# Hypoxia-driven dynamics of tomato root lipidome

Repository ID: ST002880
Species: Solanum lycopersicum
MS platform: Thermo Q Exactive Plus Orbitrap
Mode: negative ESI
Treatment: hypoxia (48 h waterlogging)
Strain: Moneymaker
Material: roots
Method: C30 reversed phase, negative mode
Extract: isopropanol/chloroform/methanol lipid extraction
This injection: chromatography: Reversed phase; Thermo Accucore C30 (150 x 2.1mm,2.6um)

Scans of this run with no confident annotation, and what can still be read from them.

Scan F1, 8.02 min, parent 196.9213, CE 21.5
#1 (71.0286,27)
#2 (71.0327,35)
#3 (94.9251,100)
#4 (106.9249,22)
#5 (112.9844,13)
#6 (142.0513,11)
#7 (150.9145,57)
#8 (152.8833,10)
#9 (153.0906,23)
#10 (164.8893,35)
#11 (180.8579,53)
Likely inorganic or metal-containing ion.

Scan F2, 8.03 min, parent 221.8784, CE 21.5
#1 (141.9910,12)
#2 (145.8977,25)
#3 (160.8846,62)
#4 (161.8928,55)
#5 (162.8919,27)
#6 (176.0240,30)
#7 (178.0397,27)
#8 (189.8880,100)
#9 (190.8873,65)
Likely inorganic or metal-containing ion.

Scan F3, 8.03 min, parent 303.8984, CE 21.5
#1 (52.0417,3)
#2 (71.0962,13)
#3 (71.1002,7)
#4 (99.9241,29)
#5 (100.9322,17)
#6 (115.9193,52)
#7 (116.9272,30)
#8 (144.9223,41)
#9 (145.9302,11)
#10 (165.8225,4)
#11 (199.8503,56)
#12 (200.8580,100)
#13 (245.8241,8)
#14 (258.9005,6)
Likely inorganic or metal-containing ion.

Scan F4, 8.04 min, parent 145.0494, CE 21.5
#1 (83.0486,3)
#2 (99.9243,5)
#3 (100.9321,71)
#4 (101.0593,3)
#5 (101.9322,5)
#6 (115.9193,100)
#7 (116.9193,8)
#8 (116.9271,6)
Likely inorganic or metal-containing ion. The spectrum may be mixed.

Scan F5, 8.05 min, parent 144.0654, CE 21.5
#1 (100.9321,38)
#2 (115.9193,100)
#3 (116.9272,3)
Likely inorganic or metal-containing ion.

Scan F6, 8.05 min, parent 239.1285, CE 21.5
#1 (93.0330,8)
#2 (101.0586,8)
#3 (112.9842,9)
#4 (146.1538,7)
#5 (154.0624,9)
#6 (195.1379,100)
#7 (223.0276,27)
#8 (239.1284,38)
Losses from the precursor: CO2 to 195.1379. No confident formula. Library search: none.

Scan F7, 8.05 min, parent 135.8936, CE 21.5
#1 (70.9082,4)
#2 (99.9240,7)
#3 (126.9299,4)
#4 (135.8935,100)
Likely inorganic or metal-containing ion. This scan alone may not settle the call.

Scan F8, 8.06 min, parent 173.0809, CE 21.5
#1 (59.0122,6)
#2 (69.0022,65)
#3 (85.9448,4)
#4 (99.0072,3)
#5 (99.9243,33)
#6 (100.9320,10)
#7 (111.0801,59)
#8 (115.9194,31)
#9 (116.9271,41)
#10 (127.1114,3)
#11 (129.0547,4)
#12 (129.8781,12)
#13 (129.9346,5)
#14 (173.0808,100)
Likely inorganic or metal-containing ion.

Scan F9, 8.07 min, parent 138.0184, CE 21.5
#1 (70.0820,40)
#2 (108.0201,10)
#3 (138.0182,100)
Likely inorganic or metal-containing ion. This scan alone may not settle the call.

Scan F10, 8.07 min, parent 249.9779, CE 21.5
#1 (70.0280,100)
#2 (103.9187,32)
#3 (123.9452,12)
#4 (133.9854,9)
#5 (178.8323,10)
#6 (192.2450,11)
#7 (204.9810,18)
Likely inorganic or metal-containing ion. This scan alone may not settle the call.

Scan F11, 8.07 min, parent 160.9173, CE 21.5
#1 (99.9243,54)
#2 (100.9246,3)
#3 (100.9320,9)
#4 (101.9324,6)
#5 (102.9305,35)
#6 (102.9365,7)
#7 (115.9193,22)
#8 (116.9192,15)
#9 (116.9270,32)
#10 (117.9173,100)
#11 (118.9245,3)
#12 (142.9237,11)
Likely inorganic or metal-containing ion. The spectrum may be mixed.

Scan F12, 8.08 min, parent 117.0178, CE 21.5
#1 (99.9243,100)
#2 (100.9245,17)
Likely inorganic or metal-containing ion. This scan alone may not settle the call. The spectrum may be mixed.

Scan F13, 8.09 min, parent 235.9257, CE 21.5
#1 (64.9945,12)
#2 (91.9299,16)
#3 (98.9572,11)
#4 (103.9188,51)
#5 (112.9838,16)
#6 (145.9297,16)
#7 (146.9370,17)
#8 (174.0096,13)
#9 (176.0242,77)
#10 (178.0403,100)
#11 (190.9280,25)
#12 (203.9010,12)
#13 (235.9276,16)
Likely inorganic or metal-containing ion.

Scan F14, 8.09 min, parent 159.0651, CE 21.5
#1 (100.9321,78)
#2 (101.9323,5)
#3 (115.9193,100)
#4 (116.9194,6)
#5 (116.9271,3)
Likely inorganic or metal-containing ion. The spectrum may be mixed.

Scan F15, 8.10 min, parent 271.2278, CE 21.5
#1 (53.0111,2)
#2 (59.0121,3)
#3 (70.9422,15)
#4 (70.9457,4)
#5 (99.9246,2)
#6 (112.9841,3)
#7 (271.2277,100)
Ion formula probably C16H31O3-. This scan alone may not settle the call.
